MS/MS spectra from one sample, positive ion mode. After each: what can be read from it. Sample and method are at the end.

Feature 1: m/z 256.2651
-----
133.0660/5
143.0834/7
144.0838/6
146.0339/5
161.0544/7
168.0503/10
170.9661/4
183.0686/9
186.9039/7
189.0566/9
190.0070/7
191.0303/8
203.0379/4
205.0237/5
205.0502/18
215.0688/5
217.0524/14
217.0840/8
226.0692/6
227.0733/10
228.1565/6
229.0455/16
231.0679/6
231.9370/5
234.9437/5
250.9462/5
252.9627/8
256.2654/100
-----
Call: Ion formula probably C16H34NO+. A better scan would help confirm this. RT 550 s.

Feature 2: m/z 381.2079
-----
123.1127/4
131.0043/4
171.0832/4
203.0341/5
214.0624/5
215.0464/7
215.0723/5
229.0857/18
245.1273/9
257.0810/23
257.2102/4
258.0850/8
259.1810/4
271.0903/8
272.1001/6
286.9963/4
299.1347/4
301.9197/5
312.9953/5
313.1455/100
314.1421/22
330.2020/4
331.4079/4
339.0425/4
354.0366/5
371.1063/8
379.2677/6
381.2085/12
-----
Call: Likely formula C24H28O4 ([M+H]+, ion C24H29O4+). Likely class: Coumarins and derivatives. A better scan would help confirm this. (p = 0.81). RT 564 s.
Fragment ions: m/z 381.2085 precursor; m/z 313.1455 C19H21O4+ (C5H8 lost); m/z 257.0810 C15H13O4+ (C9H16 lost); m/z 229.0857 C14H13O3+ (C10H16O lost); m/z 215.0723 C13H11O3+ (C11H18O lost); m/z 203.0341 C11H7O4+ (C13H22 lost)
Structure candidates for C24H28O4 [M+H]+, most likely first: Ponfolin, C=CC(C)(C)Oc1c2c(c(C(C)(C)C=C)c3oc(=O)ccc13)OC(C)(C)C=C2 39%; Clausarin, C=CC(C)(C)c1cc2c(O)c3c(c(C(C)(C)C=C)c2oc1=O)OC(C)(C)C=C3 5%; not listed 56%

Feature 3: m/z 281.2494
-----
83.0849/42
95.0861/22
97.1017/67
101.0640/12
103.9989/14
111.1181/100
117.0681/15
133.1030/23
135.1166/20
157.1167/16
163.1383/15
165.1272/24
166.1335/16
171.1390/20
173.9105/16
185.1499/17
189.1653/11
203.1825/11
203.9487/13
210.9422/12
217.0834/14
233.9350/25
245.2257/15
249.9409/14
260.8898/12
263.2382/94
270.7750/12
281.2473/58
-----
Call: Ion formula probably C18H33O2+. (p = 0.84). RT 575 s.
Fragment ions: m/z 281.2473 precursor; m/z 263.2382 C18H31O+ (H2O lost); m/z 245.2257 C18H29+ (2 H2O lost); m/z 171.1390 C10H19O2+ (C8H14 lost); m/z 165.1272 C11H17O+ (C7H16O lost); m/z 135.1166 C10H15+ (C8H18O2 lost); m/z 133.1030 C10H13+ (C8H20O2 lost); m/z 111.1181 C8H15+ (C10H18O2 lost); m/z 97.1017 C7H13+ (C11H20O2 lost); m/z 95.0861 C7H11+ (C11H22O2 lost); m/z 83.0849 C6H11+ (C12H22O2 lost)

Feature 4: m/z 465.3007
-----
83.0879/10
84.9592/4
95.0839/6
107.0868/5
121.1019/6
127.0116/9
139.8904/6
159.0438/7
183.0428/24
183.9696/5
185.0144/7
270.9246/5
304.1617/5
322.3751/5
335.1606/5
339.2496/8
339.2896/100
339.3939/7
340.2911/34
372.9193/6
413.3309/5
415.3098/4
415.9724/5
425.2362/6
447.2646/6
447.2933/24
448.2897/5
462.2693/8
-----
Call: Likely formula C23H45O7P ([M+H]+, ion C23H46O7P+). A better scan would help confirm this. (p = 0.74). RT 537 s.
Fragment ions: m/z 447.2933 C23H44O6P+ (H2O lost); m/z 339.2896 C21H39O3+ (C2H7O4P lost); m/z 183.0428 C5H12O5P+; m/z 121.1019 C9H13+; m/z 107.0868 C8H11+
Structure candidates for C23H45O7P [M+H]+, most likely first: CCCCCCCCC=CCCCCCCCC(=O)OCC(O)COP(=O)(OC)OC 23%; CCCCCCCCC=CCCCCCCCC(=O)OCC(O)COP(=O)(O)OCC 21%; CCCCCCCCCCCCCCCC=CC(=O)OCC(O)COP(=O)(O)OCC 5%; not listed 51%

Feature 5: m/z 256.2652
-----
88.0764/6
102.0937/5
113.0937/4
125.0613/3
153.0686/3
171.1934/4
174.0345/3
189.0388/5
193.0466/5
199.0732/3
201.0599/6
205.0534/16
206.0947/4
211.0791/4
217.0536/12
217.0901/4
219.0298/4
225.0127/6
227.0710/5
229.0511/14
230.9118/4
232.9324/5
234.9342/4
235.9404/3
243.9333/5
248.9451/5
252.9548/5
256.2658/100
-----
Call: Ion formula probably C16H34NO+. A better scan would help confirm this. RT 548 s.

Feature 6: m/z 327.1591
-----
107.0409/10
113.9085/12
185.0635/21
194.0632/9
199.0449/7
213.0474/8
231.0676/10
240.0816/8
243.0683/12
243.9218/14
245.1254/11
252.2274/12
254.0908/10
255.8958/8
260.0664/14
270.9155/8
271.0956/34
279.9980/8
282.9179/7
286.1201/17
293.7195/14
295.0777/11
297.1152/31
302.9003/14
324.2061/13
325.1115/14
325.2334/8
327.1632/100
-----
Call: Ion formula probably C20H23O4+. RT 549 s.

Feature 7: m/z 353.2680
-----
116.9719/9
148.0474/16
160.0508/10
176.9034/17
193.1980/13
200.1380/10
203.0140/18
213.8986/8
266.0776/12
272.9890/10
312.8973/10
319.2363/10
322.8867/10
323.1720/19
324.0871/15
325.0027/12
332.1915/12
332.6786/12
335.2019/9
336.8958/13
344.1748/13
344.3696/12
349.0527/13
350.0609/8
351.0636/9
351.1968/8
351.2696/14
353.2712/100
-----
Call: Ion formula probably C19H38NaO4+. This ion alone may not settle the call. Some main peaks are unassigned, so the spectrum may be mixed. RT 563 s.

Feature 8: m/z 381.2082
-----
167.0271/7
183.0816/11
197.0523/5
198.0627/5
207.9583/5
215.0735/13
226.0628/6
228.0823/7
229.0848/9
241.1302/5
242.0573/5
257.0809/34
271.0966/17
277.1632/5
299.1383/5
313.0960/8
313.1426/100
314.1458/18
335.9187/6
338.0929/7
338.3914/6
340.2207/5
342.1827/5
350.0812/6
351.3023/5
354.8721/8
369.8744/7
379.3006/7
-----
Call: Likely formula C24H28O4 ([M+H]+, ion C24H29O4+). Likely class: Coumarins and derivatives. A better scan would help confirm this. (p = 0.81). RT 565 s.
Fragment ions: m/z 313.1426 C19H21O4+ (C5H8 lost); m/z 271.0966 C16H15O4+ (C8H14 lost); m/z 257.0809 C15H13O4+ (C9H16 lost); m/z 183.0816 C13H11O+ (C11H18O3 lost)
Structure candidates for C24H28O4 [M+H]+, most likely first: Ponfolin, C=CC(C)(C)Oc1c2c(c(C(C)(C)C=C)c3oc(=O)ccc13)OC(C)(C)C=C2 34%; Clausarin, C=CC(C)(C)c1cc2c(O)c3c(c(C(C)(C)C=C)c2oc1=O)OC(C)(C)C=C3 4%; not listed 62%

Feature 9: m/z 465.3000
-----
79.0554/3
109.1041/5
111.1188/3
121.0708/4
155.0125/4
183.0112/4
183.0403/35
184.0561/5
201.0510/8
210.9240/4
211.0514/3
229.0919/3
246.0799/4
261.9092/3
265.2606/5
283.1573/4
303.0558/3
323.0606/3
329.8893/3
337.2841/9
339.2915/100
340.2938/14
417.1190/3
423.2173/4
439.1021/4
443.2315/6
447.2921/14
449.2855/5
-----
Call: Likely formula C23H45O7P ([M+H]+, ion C23H46O7P+). A better scan would help confirm this. (p = 0.75). RT 538 s.
Fragment ions: m/z 447.2921 C23H44O6P+ (H2O lost); m/z 339.2915 C21H39O3+ (C2H7O4P lost)
Structure candidates for C23H45O7P [M+H]+, most likely first: CCCCCCCCC=CCCCCCCCC(=O)OCC(O)COP(=O)(OC)OC 23%; CCCCCCCCC=CCCCCCCCC(=O)OCC(O)COP(=O)(O)OCC 21%; CCCCCCCCCCCCCCCC=CC(=O)OCC(O)COP(=O)(O)OCC 5%; not listed 51%

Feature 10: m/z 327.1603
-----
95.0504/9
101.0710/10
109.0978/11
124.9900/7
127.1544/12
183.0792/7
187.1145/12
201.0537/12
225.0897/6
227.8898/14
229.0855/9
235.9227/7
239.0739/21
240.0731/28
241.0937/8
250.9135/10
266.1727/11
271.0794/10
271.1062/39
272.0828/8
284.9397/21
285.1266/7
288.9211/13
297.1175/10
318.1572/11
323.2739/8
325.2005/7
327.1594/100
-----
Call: Composition C20H23O4+; not identified further. A better scan would help confirm this. Some main peaks are unassigned, so the spectrum may be mixed. RT 550 s.

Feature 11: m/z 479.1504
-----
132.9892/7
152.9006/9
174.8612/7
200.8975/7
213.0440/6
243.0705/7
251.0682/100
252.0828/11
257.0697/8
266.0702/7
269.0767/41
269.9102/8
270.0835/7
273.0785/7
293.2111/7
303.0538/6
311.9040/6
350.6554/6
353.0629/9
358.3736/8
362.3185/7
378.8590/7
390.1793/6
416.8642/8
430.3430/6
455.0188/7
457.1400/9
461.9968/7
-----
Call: Ion formula probably C28H24NaO6+. The call may need more than this one scan. (p = 0.59). RT 555 s.
Fragment ions: m/z 273.0785 C15H13O5+; m/z 251.0682 C14H12NaO3+

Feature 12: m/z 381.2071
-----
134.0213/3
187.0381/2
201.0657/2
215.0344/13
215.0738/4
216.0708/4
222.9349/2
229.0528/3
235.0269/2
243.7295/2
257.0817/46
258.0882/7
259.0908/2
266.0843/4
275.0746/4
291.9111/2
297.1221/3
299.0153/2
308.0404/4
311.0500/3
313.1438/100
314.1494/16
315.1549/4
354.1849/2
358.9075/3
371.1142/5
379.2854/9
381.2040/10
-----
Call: Ion formula probably C24H29O4+. A better scan would help confirm this. (p = 0.78). RT 567 s.
Fragment ions: m/z 381.2040 precursor; m/z 313.1438 C19H21O4+ (C5H8 lost); m/z 257.0817 C15H13O4+ (C9H16 lost); m/z 215.0344 C12H7O4+ (C12H22 lost)

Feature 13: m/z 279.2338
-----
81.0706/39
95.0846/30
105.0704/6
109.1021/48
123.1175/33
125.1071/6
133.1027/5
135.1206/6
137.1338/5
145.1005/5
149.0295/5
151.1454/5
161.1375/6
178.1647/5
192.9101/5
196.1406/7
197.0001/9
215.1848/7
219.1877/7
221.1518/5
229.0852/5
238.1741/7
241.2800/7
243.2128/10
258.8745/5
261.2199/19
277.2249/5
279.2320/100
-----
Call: Composition C18H31O2+; not identified further. RT 538 s.

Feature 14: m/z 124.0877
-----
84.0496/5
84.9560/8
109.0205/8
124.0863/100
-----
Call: Ion formula probably C6H10N3+. A better scan would help confirm this. RT 562 s.

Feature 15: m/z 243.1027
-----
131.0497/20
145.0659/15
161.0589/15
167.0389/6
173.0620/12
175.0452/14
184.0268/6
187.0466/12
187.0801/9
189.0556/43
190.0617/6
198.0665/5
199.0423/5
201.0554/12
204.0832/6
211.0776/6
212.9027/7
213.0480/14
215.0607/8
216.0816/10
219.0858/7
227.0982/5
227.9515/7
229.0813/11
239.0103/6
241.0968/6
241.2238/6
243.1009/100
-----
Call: Ion formula probably C15H15O3+. RT 559 s.

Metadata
Organism: Citrus sinensis
Instrument: maXis 4G
Preparation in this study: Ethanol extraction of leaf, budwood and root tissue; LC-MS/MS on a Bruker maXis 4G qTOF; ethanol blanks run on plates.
This injection: setting: orchard grove; genotype: rootstock Sour Orange; health: Survivor; disease rating: 1.5; material: Roots; extract: ethanol; strain: Parson Brown scion
Project: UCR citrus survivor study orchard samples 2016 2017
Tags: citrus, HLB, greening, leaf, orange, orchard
